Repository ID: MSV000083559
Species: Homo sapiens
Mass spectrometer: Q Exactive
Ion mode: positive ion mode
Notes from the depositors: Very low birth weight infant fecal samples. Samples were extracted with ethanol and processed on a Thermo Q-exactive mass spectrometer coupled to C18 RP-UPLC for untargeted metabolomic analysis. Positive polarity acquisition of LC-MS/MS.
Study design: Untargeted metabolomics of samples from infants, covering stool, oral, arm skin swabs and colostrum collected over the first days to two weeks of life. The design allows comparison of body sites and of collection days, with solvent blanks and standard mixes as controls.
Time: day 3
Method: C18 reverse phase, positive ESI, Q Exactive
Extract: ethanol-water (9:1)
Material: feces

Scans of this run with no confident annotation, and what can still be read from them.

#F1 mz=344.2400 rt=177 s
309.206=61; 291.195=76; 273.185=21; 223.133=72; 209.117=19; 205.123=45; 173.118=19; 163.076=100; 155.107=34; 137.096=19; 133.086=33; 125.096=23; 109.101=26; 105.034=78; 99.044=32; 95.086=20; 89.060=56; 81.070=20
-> Fragments with one fitting formula: 109.101 C8H13+, 95.086 C7H11+, 89.060 C4H9O2+, 81.070 C6H9+. Commonly read as 89.060 (polyethylene glycol unit), though other structures fit.

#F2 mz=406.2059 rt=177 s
388.242=15; 387.239=43; 269.138=16 <C14H21O5+ loss of C4H11NO4>; 245.139=29 <C12H21O5+ loss of C6H11NO4>; 227.128=30 <C12H19O4+ loss of C6H13NO5>; 217.144=25 <C11H21O4+ loss of C7H11NO5>; 209.118=38 <C12H17O3+ loss of C6H15NO6>; 189.112=55 <C9H17O4+>; 171.102=14 <C9H15O3+>; 167.107=18 <C10H15O2+>; 149.096=100 <C10H13O+>; 131.086=29 <C10H11+>; 125.096=74 <C8H13O+>; 107.086=36 <C8H11+>; 97.101=59 <C7H13+>; 83.086=18 <C6H11+>; 79.055=18 <C6H7+>; 55.055=19 <C4H7+>
-> Likely formula C18H28O9 ([M+NH4]+, ion C18H32NO9+). A better scan would help confirm this. Confidence 0.74.

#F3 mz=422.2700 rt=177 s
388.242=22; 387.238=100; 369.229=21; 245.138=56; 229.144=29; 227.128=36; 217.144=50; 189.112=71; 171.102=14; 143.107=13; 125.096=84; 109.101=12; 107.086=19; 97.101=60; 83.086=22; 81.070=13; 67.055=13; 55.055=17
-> Fragments with one fitting formula: 109.101 C8H13+, 107.086 C8H11+, 97.101 C7H13+, 83.086 C6H11+, 81.070 C6H9+, 67.055 C5H7+, 55.055 C4H7+.

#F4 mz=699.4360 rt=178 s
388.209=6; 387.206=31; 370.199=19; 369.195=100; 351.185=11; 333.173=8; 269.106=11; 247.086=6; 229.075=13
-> Tentative composition C37H63O12+. A better scan would help confirm this. Much of the strong signal is not assigned to this ion.

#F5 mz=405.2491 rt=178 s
388.242=19; 387.238=67 <C20H35O7+ loss of H2O>; 369.227=20 <C20H33O6+ loss of 2 H2O>; 245.139=36 <C12H21O5+ loss of C8H16O3>; 227.128=42 <C12H19O4+ loss of C8H18O4>; 217.144=35 <C11H21O4+ loss of C9H16O4>; 209.118=38 <C12H17O3+ loss of C8H20O5>; 189.112=73 <C9H17O4+>; 171.102=19 <C9H15O3+>; 167.107=16 <C10H15O2+>; 149.096=78 <C10H13O+>; 131.086=30 <C10H11+>; 125.096=100 <C8H13O+>; 107.086=40 <C8H11+>; 97.101=77 <C7H13+>; 83.086=23 <C6H11+>; 79.055=20 <C6H7+>; 55.055=22 <C4H7+>
-> Tentative composition C20H37O8+.

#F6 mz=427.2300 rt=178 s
427.229=100 <precursor>; 267.068=3; 211.094=5 <C9H16NaO4+>; 163.076=4 <C10H11O2+>; 149.060=6 <C9H9O2+>; 133.087=3 <C6H13O3+>; 125.096=4 <C8H13O+>; 123.117=3 <C9H15+>; 109.102=3 <C8H13+>; 107.086=3 <C8H11+>; 105.034=3 <C7H5O+>; 99.044=4 <C5H7O2+>; 95.086=2 <C7H11+>; 93.070=2 <C7H9+>; 89.060=5 <C4H9O2+>; 83.086=3 <C6H11+>; 81.070=5 <C6H9+>; 59.050=16 <C3H7O+>
-> Likely formula C20H36O8 ([M+Na]+, ion C20H36NaO8+). Confidence 0.83.

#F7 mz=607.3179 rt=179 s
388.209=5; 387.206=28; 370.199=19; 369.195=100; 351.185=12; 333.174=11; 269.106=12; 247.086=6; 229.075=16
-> Ranked ion formulas (unconfirmed): C29H53O9P2+ (score 0.20, explains 100%).

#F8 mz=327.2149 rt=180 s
291.195=16 <C18H27O3+ loss of 2 H2O>; 273.185=8 <C18H25O2+ loss of 3 H2O>; 163.076=22 <C10H11O2+ loss of C8H20O3>; 150.063=11; 149.060=100 <C9H9O2+ loss of C9H22O3>; 133.086=16; 125.096=12 <C8H13O+>; 123.081=10 <C8H11O+>; 107.086=8 <C8H11+>; 105.034=22 <C7H5O+>; 99.081=7 <C6H11O+>; 97.101=7 <C7H13+>; 95.086=10 <C7H11+>; 93.070=9 <C7H9+>; 89.060=34; 81.070=9 <C6H9+>; 71.086=6 <C5H11+>; 59.050=12 <C3H7O+>
-> Tentative composition C18H31O5+. Confidence 0.63.
